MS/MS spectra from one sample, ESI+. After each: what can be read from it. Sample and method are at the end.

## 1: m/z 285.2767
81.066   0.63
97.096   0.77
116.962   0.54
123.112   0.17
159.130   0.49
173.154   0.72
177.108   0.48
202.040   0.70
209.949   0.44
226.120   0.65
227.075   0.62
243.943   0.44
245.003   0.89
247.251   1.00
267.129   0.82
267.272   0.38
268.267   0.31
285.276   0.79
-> Ion formula probably C18H37O2+. This scan alone may not settle the call. Some main peaks are unassigned, so the spectrum may be mixed. RT 1.4 min.

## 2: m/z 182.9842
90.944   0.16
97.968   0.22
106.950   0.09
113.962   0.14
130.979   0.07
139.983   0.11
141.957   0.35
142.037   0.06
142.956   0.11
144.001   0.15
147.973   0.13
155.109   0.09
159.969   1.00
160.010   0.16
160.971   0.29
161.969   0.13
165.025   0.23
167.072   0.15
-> Reads as inorganic or metal-containing ion. This scan alone may not settle the call. (p = 0.77). RT 1.4 min.

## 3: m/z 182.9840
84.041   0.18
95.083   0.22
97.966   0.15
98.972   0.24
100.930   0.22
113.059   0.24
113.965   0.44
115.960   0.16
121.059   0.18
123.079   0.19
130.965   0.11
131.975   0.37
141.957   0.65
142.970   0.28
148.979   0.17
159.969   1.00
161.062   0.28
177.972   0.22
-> Reads as inorganic or metal-containing ion. This scan alone may not settle the call. (p = 0.78). RT 1.2 min.

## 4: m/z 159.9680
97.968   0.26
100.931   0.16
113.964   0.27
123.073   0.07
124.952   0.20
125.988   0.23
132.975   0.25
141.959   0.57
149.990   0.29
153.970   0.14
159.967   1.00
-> Reads as inorganic or metal-containing ion. This scan alone may not settle the call. (p = 0.71). RT 1.3 min.

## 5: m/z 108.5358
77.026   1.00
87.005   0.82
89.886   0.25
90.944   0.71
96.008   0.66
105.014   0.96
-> Reads as inorganic or metal-containing ion. This scan alone may not settle the call. (p = 0.66). RT 1.3 min.

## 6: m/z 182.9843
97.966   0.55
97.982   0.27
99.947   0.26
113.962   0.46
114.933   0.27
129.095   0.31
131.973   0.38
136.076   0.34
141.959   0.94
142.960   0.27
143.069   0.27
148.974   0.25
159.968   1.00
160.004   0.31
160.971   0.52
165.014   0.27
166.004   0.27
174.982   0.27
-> Reads as inorganic or metal-containing ion. This scan alone may not settle the call. (p = 0.78). RT 1.4 min.

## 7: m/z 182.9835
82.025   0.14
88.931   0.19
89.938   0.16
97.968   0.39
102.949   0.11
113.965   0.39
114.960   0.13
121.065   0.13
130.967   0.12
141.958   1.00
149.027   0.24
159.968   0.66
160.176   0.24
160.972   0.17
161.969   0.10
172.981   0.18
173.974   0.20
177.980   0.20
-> Reads as inorganic or metal-containing ion. This scan alone may not settle the call. (p = 0.70). RT 1.3 min.

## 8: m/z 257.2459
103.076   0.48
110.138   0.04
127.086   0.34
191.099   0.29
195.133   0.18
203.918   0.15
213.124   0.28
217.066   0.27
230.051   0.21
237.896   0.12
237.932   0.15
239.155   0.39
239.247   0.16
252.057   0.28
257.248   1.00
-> Ion formula probably C16H33O2+. This scan alone may not settle the call. Some main peaks are unassigned, so the spectrum may be mixed. RT 1.0 min.

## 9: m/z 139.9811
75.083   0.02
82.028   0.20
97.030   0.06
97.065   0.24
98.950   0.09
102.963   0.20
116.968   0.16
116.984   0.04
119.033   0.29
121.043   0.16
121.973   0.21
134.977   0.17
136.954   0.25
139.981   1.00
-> Reads as inorganic or metal-containing ion. This scan alone may not settle the call. (p = 0.75). RT 1.3 min.

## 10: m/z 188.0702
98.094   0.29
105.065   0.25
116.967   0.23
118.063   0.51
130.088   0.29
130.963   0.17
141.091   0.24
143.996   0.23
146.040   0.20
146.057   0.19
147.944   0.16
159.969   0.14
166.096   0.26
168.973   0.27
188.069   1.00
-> Ion formula probably C11H10NO2+. Some main peaks are unassigned, so the spectrum may be mixed. RT 1.2 min.

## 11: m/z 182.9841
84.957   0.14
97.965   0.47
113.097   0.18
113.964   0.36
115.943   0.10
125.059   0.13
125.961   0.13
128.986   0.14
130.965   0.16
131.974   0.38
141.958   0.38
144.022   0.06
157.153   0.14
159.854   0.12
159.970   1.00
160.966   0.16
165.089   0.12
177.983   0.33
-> Reads as inorganic or metal-containing ion. (p = 0.80). RT 1.5 min.

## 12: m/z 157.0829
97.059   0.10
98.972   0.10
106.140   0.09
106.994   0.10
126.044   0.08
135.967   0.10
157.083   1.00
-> Ion formula probably C6H14NaO3+. Another ion of the same compound would help confirm this. RT 1.2 min.

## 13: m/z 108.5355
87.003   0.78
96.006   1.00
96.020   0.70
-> Reads as inorganic or metal-containing ion. This scan alone may not settle the call. (p = 0.76). RT 1.3 min.

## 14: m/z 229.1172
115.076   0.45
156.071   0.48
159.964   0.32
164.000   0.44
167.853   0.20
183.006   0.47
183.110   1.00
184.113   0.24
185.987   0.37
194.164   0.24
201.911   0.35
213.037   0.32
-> The ion is C10H17N2O4+. This scan alone may not settle the call. Some main peaks are unassigned, so the spectrum may be mixed. RT 1.4 min.

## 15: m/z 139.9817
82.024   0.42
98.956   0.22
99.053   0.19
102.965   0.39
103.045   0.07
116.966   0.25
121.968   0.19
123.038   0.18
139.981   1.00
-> Reads as inorganic or metal-containing ion. This scan alone may not settle the call. (p = 0.73). RT 1.2 min.

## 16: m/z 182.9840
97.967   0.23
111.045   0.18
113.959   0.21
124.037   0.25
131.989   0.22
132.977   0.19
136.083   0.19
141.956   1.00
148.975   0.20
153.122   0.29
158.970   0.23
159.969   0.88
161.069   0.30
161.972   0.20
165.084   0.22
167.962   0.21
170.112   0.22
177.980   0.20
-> Reads as inorganic or metal-containing ion. This scan alone may not settle the call. (p = 0.78). RT 0.8 min.

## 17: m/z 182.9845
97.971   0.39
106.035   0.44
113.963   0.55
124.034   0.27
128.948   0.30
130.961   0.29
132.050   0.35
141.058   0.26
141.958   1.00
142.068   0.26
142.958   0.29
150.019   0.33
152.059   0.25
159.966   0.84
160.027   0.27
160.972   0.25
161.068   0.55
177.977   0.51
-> Reads as inorganic or metal-containing ion. This scan alone may not settle the call. (p = 0.78). RT 1.1 min.

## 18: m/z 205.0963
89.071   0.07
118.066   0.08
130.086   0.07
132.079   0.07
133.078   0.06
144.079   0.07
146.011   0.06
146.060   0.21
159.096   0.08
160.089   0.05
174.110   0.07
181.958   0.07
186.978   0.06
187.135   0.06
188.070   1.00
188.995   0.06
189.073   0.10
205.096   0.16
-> [M+H]+ of C11H12N2O2, probably Tryptophan, NC(Cc1c[nH]c2ccccc12)C(=O)O. Class: Indoles and derivatives. (p = 0.87). RT 1.3 min.
Peak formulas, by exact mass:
m/z 89.071 C3H9N2O+ (loss of C8H4O)
m/z 118.066 C8H8N+ from *c1c[nH]c2ccccc12
m/z 132.079 C9H10N+ from *Cc1c[nH]c2ccccc12
m/z 144.079 C10H10N+ (loss of CH3NO2)
m/z 146.060 C9H8NO+ (loss of C2H5NO)
m/z 188.070 C11H10NO2+ (loss of NH3)
m/z 205.096 C11H13N2O2+ precursor
Ranked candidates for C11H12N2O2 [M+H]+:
Tryptophan, NC(Cc1c[nH]c2ccccc12)C(=O)O: 0.87
not listed: 0.13

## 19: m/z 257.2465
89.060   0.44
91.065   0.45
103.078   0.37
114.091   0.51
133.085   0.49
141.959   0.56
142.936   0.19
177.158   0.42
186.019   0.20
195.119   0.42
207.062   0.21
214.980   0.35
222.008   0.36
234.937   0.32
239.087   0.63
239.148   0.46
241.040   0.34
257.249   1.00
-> Ion formula probably C16H33O2+. This scan alone may not settle the call. Some main peaks are unassigned, so the spectrum may be mixed. RT 0.8 min.

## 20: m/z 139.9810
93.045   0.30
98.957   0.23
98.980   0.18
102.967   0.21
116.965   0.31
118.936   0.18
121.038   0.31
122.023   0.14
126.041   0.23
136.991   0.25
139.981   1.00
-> Reads as inorganic or metal-containing ion. This scan alone may not settle the call. (p = 0.72). RT 0.9 min.

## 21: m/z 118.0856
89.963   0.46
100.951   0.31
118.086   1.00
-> The ion is C5H12NO2+. This scan alone may not settle the call. RT 1.0 min.

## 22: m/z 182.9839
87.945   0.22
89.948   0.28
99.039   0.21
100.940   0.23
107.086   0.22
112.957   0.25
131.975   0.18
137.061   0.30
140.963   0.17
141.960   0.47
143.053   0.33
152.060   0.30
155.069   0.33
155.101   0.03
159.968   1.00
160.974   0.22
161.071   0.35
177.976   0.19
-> Reads as inorganic or metal-containing ion. This scan alone may not settle the call. (p = 0.75). RT 0.9 min.

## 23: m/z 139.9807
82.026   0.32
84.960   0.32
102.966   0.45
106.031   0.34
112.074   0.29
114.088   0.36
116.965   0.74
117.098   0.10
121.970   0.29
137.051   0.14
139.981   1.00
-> Reads as inorganic or metal-containing ion. This scan alone may not settle the call. (p = 0.67). RT 1.5 min.

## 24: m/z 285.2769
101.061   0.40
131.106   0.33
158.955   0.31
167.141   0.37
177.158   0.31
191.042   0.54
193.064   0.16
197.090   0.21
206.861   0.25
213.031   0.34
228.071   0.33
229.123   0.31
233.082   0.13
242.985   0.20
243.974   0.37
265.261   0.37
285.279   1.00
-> Ion formula probably C18H37O2+. This scan alone may not settle the call. Some main peaks are unassigned, so the spectrum may be mixed. RT 0.9 min.

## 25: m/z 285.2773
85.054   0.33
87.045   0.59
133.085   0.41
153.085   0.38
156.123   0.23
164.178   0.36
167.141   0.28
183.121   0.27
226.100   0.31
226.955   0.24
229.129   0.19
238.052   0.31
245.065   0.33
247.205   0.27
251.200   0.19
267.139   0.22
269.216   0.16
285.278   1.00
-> Ion formula probably C18H37O2+. This scan alone may not settle the call. Some main peaks are unassigned, so the spectrum may be mixed. RT 0.9 min.

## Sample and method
Species: Homo sapiens
Instrument: maXis
Time: week 0
Method: C18 positive ESI, maXis Q-TOF
Treatment: personal products before study
Clinical group: healthy
Material: skin swab, Arm
Dataset: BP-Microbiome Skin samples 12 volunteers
